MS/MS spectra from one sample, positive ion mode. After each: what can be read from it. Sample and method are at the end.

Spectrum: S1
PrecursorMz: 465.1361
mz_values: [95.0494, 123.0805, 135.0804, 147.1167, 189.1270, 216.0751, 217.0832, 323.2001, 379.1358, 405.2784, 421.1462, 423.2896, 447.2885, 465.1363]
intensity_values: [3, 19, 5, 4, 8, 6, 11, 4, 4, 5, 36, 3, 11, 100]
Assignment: Best ion formula, uncertain: C20H26NaO11+. Observed at 5.5 min.
Fragment ions: 95.0494 = C6H7O+; 123.0805 = C8H11O+; 135.0804 = C9H11O+; 147.1167 = C11H15+; 189.1270 = C13H17O+; 216.0751 = C11H13NaO3+•; 217.0832 = C11H14NaO3+; 379.1358 = C17H24NaO8+; 421.1462 = C19H26NaO9+; 465.1363 = C20H26NaO11+ (precursor)

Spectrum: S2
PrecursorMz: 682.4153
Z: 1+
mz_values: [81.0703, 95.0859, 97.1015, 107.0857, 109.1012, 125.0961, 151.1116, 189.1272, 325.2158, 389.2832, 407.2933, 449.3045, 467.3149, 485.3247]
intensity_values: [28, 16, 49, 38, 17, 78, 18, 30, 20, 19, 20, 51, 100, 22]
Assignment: Ion C36H60NO11+, likely [M+NH4]+ of C36H56O11; structure open. Class: Steroids and steroid derivatives. Observed at 5.6 min.
Fragment ions: 81.0703 = C6H9+; 95.0859 = C7H11+; 97.1015 = C7H13+; 107.0857 = C8H11+; 109.1012 = C8H13+; 125.0961 = C8H13O+; 151.1116 = C10H15O+; 189.1272 = C13H17O+; 325.2158 = C22H29O2+; 485.3247 = C30H45O5+

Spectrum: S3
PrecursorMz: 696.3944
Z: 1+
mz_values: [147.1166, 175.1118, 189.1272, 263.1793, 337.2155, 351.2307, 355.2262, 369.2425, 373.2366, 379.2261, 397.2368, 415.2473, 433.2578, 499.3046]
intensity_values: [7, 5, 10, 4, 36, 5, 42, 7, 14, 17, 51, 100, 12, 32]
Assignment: Likely arvenin III, CC(C)(O)C=CC(=O)C(C)(O)C1C(O)CC2(C)C3CC=C4C(CC(OC5OC(CO)C(O)C(O)C5O)C(=O)C4(C)C)C3(C)C(=O)CC12C or a close isomer (C36H54O12, [M+NH4]+). Observed at 5.6 min.
Structure candidates for C36H54O12 [M+NH4]+, most likely first: 0.28 arvenin III, CC(C)(O)C=CC(=O)C(C)(O)C1C(O)CC2(C)C3CC=C4C(CC(OC5OC(CO)C(O)C(O)C5O)C(=O)C4(C)C)C3(C)C(=O)CC12C; 0.72 not listed
Fragment ions: 147.1166 = C11H15+; 175.1118 = C12H15O+; 189.1272 = C13H17O+; 263.1793 = C20H23+; 337.2155 = C23H29O2+; 351.2307 = C24H31O2+; 355.2262 = C23H31O3+; 369.2425 = C24H33O3+; 373.2366 = C23H33O4+; 379.2261 = C25H31O3+; 397.2368 = C25H33O4+; 415.2473 = C25H35O5+; 433.2578 = C25H37O6+; 499.3046 = C30H43O6+

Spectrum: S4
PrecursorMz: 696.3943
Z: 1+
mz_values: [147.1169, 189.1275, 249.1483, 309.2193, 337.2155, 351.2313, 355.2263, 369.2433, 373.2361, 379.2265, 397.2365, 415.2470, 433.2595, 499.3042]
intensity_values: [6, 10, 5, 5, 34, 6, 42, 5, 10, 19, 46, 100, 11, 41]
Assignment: Likely arvenin III, CC(C)(O)C=CC(=O)C(C)(O)C1C(O)CC2(C)C3CC=C4C(CC(OC5OC(CO)C(O)C(O)C5O)C(=O)C4(C)C)C3(C)C(=O)CC12C or a close isomer (C36H54O12, [M+NH4]+). Observed at 5.6 min.
Structure candidates for C36H54O12 [M+NH4]+, most likely first: 0.28 arvenin III, CC(C)(O)C=CC(=O)C(C)(O)C1C(O)CC2(C)C3CC=C4C(CC(OC5OC(CO)C(O)C(O)C5O)C(=O)C4(C)C)C3(C)C(=O)CC12C; 0.72 not listed
Fragment ions: 147.1169 = C11H15+; 189.1275 = C13H17O+; 249.1483 = C15H21O3+; 337.2155 = C23H29O2+; 351.2313 = C24H31O2+; 355.2263 = C23H31O3+; 369.2433 = C24H33O3+; 373.2361 = C23H33O4+; 379.2265 = C25H31O3+; 397.2365 = C25H33O4+; 415.2470 = C25H35O5+; 433.2595 = C25H37O6+; 499.3042 = C30H43O6+

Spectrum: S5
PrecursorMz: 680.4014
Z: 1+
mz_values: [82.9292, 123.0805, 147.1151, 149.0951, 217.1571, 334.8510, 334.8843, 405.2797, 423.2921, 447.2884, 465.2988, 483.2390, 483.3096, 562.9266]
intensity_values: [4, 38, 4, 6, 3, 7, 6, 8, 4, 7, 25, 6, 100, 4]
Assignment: Ion C36H58NO11+, likely [M+NH4]+ of C36H54O11; structure open. Another ion of the same compound would help confirm this. Observed at 5.6 min.
Fragment ions: 123.0805 = C8H11O+; 483.3096 = C30H43O5+

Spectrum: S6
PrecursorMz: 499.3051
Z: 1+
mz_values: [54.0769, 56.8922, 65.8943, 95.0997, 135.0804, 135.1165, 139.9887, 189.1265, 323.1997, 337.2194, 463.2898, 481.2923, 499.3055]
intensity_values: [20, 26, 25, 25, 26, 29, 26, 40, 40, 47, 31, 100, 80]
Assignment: Best ion formula, uncertain: C30H43O6+. May be an in-source fragment. Observed at 5.6 min.

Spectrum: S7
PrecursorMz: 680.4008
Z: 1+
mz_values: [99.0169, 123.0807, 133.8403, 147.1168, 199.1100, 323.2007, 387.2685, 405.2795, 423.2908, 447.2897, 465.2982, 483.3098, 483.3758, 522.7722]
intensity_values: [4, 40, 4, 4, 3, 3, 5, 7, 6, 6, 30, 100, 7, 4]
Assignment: Ion C36H58NO11+, likely [M+NH4]+ of C36H54O11; structure open. Another ion of the same compound would help confirm this. Observed at 5.6 min.
Fragment ions: 123.0807 = C8H11O+; 423.2908 = C28H39O3+; 483.3098 = C30H43O5+

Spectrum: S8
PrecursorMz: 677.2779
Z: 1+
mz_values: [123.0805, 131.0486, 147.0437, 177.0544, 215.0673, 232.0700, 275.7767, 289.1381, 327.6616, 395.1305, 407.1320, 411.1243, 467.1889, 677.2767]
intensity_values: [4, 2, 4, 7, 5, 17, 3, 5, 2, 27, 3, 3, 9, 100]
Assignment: Best ion formula, uncertain: C32H46NaO14+. Observed at 5.7 min.
Fragment ions: 123.0805 = C8H11O+; 131.0486 = C9H7O+; 147.0437 = C9H7O2+; 177.0544 = C10H9O3+; 215.0673 = C11H12NaO3+; 232.0700 = C11H13NaO4+•; 395.1305 = C17H24NaO9+; 467.1889 = C21H32NaO10+; 677.2767 = C32H46NaO14+ (precursor)

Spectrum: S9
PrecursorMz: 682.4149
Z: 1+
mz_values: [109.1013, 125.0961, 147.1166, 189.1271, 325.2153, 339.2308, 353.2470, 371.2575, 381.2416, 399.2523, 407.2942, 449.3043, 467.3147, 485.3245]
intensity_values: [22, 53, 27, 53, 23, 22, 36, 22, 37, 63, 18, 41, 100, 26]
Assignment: Ion C36H60NO11+, likely [M+NH4]+ of C36H56O11; structure open. Class: Steroids and steroid derivatives. Observed at 5.7 min.
Fragment ions: 109.1013 = C8H13+; 125.0961 = C8H13O+; 147.1166 = C11H15+; 189.1271 = C13H17O+; 325.2153 = C22H29O2+; 339.2308 = C23H31O2+; 353.2470 = C24H33O2+; 371.2575 = C24H35O3+; 399.2523 = C25H35O4+; 485.3245 = C30H45O5+

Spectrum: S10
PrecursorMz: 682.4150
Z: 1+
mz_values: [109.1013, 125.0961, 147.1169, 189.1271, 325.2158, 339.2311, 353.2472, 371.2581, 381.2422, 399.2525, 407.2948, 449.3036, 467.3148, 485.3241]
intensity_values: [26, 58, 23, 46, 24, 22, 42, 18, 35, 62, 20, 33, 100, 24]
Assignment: Ion C36H60NO11+, likely [M+NH4]+ of C36H56O11; structure open. Class: Steroids and steroid derivatives. Observed at 5.7 min.
Fragment ions: 109.1013 = C8H13+; 125.0961 = C8H13O+; 147.1169 = C11H15+; 189.1271 = C13H17O+; 325.2158 = C22H29O2+; 339.2311 = C23H31O2+; 353.2472 = C24H33O2+; 371.2581 = C24H35O3+; 399.2525 = C25H35O4+; 485.3241 = C30H45O5+

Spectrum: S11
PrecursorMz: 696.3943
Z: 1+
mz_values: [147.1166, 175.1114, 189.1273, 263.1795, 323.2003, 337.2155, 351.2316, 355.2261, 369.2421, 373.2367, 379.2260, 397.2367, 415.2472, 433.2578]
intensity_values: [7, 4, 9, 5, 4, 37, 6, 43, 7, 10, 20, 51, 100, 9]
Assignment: Likely arvenin III, CC(C)(O)C=CC(=O)C(C)(O)C1C(O)CC2(C)C3CC=C4C(CC(OC5OC(CO)C(O)C(O)C5O)C(=O)C4(C)C)C3(C)C(=O)CC12C or a close isomer (C36H54O12, [M+NH4]+). Observed at 5.7 min.
Structure candidates for C36H54O12 [M+NH4]+, most likely first: 0.28 arvenin III, CC(C)(O)C=CC(=O)C(C)(O)C1C(O)CC2(C)C3CC=C4C(CC(OC5OC(CO)C(O)C(O)C5O)C(=O)C4(C)C)C3(C)C(=O)CC12C; 0.72 not listed
Fragment ions: 147.1166 = C11H15+; 189.1273 = C13H17O+; 263.1795 = C20H23+; 337.2155 = C23H29O2+; 351.2316 = C24H31O2+; 355.2261 = C23H31O3+; 369.2421 = C24H33O3+; 373.2367 = C23H33O4+; 379.2260 = C25H31O3+; 397.2367 = C25H33O4+; 415.2472 = C25H35O5+; 433.2578 = C25H37O6+

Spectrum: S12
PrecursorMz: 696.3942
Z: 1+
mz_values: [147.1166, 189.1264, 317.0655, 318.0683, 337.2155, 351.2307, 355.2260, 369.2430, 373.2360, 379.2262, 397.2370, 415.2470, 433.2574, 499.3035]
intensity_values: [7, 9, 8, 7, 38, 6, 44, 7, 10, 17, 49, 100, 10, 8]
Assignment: Likely arvenin III, CC(C)(O)C=CC(=O)C(C)(O)C1C(O)CC2(C)C3CC=C4C(CC(OC5OC(CO)C(O)C(O)C5O)C(=O)C4(C)C)C3(C)C(=O)CC12C or a close isomer (C36H54O12, [M+NH4]+). Observed at 5.7 min.
Structure candidates for C36H54O12 [M+NH4]+, most likely first: 0.28 arvenin III, CC(C)(O)C=CC(=O)C(C)(O)C1C(O)CC2(C)C3CC=C4C(CC(OC5OC(CO)C(O)C(O)C5O)C(=O)C4(C)C)C3(C)C(=O)CC12C; 0.72 not listed
Fragment ions: 147.1166 = C11H15+; 317.0655 = C16H13O7+; 318.0683 = C8H16NO12+; 337.2155 = C23H29O2+; 351.2307 = C24H31O2+; 355.2260 = C23H31O3+; 369.2430 = C24H33O3+; 373.2360 = C23H33O4+; 379.2262 = C25H31O3+; 397.2370 = C25H33O4+; 415.2470 = C25H35O5+; 433.2574 = C25H37O6+; 499.3035 = C30H43O6+

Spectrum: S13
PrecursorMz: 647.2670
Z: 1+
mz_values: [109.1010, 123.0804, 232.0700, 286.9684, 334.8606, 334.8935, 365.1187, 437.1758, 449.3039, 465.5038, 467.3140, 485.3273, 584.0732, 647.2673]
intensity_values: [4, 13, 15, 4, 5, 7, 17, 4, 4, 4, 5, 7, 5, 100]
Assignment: The ion is C31H44NaO13+. This scan alone may not settle the call. Observed at 5.8 min.

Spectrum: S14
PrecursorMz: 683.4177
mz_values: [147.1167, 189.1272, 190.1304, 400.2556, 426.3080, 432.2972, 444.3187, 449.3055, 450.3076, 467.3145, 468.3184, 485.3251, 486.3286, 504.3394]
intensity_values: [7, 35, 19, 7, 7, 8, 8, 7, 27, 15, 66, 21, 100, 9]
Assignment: The ion is C36H60NO11+. What was isolated is the M+1 isotope of that ion. Observed at 5.9 min.

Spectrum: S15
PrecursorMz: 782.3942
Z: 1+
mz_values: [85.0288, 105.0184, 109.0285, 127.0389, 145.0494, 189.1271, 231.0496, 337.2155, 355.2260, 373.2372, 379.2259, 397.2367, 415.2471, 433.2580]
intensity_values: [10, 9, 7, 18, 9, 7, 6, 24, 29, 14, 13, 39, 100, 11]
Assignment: Small ions: 109.0285 C6H5O2+, 105.0184 C3H5O4+, 85.0288 C4H5O2+. Observed at 5.9 min.

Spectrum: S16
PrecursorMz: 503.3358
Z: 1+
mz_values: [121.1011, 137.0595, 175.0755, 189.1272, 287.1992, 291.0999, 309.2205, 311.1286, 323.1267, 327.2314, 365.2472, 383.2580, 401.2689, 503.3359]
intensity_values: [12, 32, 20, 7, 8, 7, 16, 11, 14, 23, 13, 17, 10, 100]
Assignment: Best ion formula, uncertain: C30H47O6+. Observed at 5.9 min.
Fragment ions: 121.1011 = C9H13+; 137.0595 = C8H9O2+; 175.0755 = C11H11O2+; 189.1272 = C13H17O+; 309.2205 = C22H29O+; 327.2314 = C22H31O2+; 383.2580 = C25H35O3+; 401.2689 = C25H37O4+; 503.3359 = C30H47O6+ (precursor)

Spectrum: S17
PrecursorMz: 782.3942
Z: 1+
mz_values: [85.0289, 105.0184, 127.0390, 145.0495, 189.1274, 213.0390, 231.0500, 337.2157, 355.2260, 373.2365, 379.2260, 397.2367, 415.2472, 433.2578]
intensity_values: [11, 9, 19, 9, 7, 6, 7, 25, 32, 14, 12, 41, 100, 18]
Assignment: Small ions: 105.0184 C3H5O4+, 85.0289 C4H5O2+. Observed at 5.9 min.

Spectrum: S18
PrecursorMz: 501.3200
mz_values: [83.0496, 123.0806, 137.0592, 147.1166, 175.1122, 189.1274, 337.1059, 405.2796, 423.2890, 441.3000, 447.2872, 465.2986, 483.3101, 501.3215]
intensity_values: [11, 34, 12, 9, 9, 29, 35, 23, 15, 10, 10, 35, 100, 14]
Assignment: Ion C30H45O6+, likely [M+H]+ of C30H44O6; structure open. Class: Steroids and steroid derivatives. Observed at 6.0 min.
Fragment ions: 83.0496 = C5H7O+; 123.0806 = C8H11O+; 137.0592 = C8H9O2+; 147.1166 = C11H15+; 175.1122 = C12H15O+; 189.1274 = C13H17O+; 405.2796 = C28H37O2+; 423.2890 = C28H39O3+; 441.3000 = C28H41O4+; 465.2986 = C30H41O4+; 483.3101 = C30H43O5+; 501.3215 = C30H45O6+ (precursor)

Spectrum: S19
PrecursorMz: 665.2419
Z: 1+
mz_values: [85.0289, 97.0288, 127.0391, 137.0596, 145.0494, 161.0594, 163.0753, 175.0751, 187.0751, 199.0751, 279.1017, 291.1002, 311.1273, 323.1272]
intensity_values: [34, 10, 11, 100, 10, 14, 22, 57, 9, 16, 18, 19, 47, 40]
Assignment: Tentatively COc1cc(C2Oc3c(OC)cc(C=CCOC4OC(CO)C(O)C(O)C4O)cc3C2CO)ccc1OC1OC(CO)C(O)C(O)C1O or a related isomer (C32H42O16, [M+H-H2O]+). Class: 2-arylbenzofuran flavonoids. Observed at 6.0 min.
Fragment ions: 85.0289 = C4H5O2+; 97.0288 = C5H5O2+; 127.0391 = C6H7O3+; 137.0596 = C8H9O2+; 145.0494 = C6H9O4+; 161.0594 = C10H9O2+; 163.0753 = C10H11O2+; 175.0751 = C11H11O2+; 187.0751 = C12H11O2+; 199.0751 = C13H11O2+; 279.1017 = C18H15O3+; 311.1273 = C19H19O4+; 323.1272 = C20H19O4+

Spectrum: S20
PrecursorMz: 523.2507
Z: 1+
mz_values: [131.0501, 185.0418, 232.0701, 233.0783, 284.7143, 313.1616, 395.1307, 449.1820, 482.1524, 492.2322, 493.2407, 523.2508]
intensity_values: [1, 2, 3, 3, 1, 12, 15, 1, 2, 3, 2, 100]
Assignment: Losses from the precursor: CH2O to 493.2407. Ranked ion formulas (unconfirmed): C25H40NaO10+ 0.27. Observed at 6.1 min.

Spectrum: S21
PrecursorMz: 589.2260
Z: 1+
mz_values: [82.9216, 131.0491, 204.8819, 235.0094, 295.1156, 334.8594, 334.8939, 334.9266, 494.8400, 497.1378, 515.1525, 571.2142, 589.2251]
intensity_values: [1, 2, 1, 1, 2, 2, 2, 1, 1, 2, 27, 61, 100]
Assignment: Best ion formula, uncertain: C28H38NaO12+. Observed at 6.2 min.
Fragment ions: 515.1525 = C24H28NaO11+; 571.2142 = C28H36NaO11+; 589.2251 = C28H38NaO12+ (precursor)

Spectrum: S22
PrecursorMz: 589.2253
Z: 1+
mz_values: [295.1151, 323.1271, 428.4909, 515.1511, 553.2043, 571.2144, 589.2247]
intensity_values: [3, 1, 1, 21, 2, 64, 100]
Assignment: Best ion formula, uncertain: C28H38NaO12+. Observed at 6.2 min.
Fragment ions: 295.1151 = C13H20NaO6+; 515.1511 = C24H28NaO11+; 571.2144 = C28H36NaO11+; 589.2247 = C28H38NaO12+ (precursor)

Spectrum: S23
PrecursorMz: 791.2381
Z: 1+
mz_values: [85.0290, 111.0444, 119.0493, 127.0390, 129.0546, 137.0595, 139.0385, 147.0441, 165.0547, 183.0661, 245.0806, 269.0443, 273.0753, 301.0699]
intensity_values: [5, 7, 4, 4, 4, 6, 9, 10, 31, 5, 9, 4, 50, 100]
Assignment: Small ions: 111.0444 C6H7O2+, 85.0290 C4H5O2+. Observed at 6.3 min.

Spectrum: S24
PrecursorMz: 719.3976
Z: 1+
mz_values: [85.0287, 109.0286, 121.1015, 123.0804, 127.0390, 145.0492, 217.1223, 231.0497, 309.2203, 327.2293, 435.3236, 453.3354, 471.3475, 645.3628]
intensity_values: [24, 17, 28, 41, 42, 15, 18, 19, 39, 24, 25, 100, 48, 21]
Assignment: Best ion formula, uncertain: C39H59O12+. Observed at 6.3 min.
Fragment ions: 85.0287 = C4H5O2+; 109.0286 = C6H5O2+; 121.1015 = C9H13+; 123.0804 = C8H11O+; 127.0390 = C6H7O3+; 145.0492 = C6H9O4+; 217.1223 = C14H17O2+; 231.0497 = C9H11O7+; 309.2203 = C22H29O+; 453.3354 = C30H45O3+; 471.3475 = C30H47O4+; 645.3628 = C36H53O10+

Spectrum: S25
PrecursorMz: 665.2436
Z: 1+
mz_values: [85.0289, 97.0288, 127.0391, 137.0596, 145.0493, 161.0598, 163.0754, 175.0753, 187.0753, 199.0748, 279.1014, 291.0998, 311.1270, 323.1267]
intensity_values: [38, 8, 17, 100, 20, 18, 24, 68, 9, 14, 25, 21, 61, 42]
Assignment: Tentatively COc1cc(C2Oc3c(OC)cc(C=CCOC4OC(CO)C(O)C(O)C4O)cc3C2CO)ccc1OC1OC(CO)C(O)C(O)C1O or a related isomer (C32H42O16, [M+H-H2O]+). Class: 2-arylbenzofuran flavonoids. Observed at 6.3 min.
Fragment ions: 85.0289 = C4H5O2+; 97.0288 = C5H5O2+; 127.0391 = C6H7O3+; 137.0596 = C8H9O2+; 145.0493 = C6H9O4+; 161.0598 = C10H9O2+; 163.0754 = C10H11O2+; 175.0753 = C11H11O2+; 187.0753 = C12H11O2+; 199.0748 = C13H11O2+; 279.1014 = C18H15O3+; 311.1270 = C19H19O4+; 323.1267 = C20H19O4+

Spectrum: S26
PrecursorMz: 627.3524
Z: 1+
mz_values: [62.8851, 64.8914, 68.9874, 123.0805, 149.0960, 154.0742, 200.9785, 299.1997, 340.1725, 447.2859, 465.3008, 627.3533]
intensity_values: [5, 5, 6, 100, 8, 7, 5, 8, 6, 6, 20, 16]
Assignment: Best ion formula, uncertain: C36H51O9+. Observed at 6.4 min.
Fragment ions: 123.0805 = C8H11O+; 149.0960 = C10H13O+; 299.1997 = C20H27O2+; 465.3008 = C30H41O4+; 627.3533 = C36H51O9+ (precursor)

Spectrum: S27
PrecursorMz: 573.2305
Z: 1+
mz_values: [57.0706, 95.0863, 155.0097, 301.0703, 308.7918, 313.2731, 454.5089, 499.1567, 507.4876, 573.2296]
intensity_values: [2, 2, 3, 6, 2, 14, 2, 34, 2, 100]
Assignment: Best ion formula, uncertain: C28H38NaO11+. Observed at 6.4 min.
Fragment ions: 57.0706 = C4H9+; 95.0863 = C7H11+; 301.0703 = C16H13O6+; 499.1567 = C24H28NaO10+; 573.2296 = C28H38NaO11+ (precursor)

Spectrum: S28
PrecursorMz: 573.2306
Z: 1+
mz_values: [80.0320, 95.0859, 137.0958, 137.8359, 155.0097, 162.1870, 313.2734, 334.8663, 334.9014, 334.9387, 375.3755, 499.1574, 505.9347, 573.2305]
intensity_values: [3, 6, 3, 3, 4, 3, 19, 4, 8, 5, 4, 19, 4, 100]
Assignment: Best ion formula, uncertain: C28H38NaO11+. Observed at 6.4 min.

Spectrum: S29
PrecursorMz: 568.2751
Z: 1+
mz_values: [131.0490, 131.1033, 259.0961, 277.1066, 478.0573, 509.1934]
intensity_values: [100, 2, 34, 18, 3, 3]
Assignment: Ranked ion formulas (unconfirmed): C28H42NO11+ 0.61. Top candidate: [M+NH4]+ of C28H38O11. If C28H42NO11+: peaks explained: 277.1066 C15H17O5+, 259.0961 C15H15O4+, 131.0490 C9H7O+. Observed at 6.4 min.

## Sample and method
Source: Veronicastrum virginicum
MS platform: Orbitrap Fusion
This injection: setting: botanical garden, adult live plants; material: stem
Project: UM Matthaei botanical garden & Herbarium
